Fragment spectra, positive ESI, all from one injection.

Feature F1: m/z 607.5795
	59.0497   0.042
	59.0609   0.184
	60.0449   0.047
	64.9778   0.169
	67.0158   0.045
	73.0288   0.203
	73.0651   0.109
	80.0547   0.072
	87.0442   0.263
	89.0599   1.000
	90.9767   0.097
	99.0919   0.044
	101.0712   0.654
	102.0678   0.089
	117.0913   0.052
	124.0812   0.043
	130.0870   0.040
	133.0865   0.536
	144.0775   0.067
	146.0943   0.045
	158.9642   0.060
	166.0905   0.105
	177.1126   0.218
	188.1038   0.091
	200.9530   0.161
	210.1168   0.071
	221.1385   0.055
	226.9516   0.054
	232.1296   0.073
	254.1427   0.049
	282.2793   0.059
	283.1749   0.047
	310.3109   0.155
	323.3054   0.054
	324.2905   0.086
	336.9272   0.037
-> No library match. No confident formula. By mass alone: 133.0865 C6H13O3+, 101.0712 C4H9N2O+, 89.0599 C4H9O2+, 87.0442 C4H7O2+, 73.0651 C4H9O+, 73.0288 C3H5O2+, 59.0609 C2H7N2+. Retention time: 7.7 min.

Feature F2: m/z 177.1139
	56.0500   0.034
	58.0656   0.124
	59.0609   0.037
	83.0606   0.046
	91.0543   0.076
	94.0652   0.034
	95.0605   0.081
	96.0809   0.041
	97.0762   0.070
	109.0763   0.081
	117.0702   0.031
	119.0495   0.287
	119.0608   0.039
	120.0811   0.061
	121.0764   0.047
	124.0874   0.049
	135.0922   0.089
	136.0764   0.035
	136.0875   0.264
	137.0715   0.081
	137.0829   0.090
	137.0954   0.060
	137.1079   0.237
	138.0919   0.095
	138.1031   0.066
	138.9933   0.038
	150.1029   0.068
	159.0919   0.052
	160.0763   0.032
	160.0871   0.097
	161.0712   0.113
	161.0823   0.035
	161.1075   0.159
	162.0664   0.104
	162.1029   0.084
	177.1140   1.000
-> The ion is C9H13N4+. Retention time: 7.7 min.
Assigned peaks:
177.1140: C9H13N4+ precursor
161.0823: C8H9N4+
160.0871: C9H10N3+
150.1029: C8H12N3+
138.1031: C7H12N3+
137.1079: C8H13N2+
137.0954: C7H11N3+•
137.0829: C6H9N4+
136.0875: C7H10N3+
135.0922: C8H11N2+
124.0874: C6H10N3+
121.0764: C7H9N2+
120.0811: C8H10N+
119.0608: C7H7N2+
109.0763: C6H9N2+
97.0762: C5H9N2+
96.0809: C6H10N+
95.0605: C5H7N2+
94.0652: C6H8N+
91.0543: C7H7+
83.0606: C4H7N2+
59.0609: C2H7N2+
58.0656: C3H8N+
56.0500: C3H6N+

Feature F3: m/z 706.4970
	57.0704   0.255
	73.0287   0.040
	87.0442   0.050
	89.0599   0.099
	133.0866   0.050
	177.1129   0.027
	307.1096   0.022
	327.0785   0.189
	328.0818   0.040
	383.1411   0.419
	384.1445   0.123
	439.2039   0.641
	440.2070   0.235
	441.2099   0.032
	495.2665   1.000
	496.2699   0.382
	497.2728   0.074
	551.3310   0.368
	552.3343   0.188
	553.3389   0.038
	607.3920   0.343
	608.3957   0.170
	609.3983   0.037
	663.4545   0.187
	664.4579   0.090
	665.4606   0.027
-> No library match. No confident formula. By mass alone: 133.0866 C6H13O3+, 89.0599 C4H9O2+, 87.0442 C4H7O2+, 57.0704 C4H9+. Retention time: 7.7 min.

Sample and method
MS platform: Q-Exactive
Run details: run type: blank
Study: assorted dataset
Keywords: hypoxia atherosclerosis sleep apnea
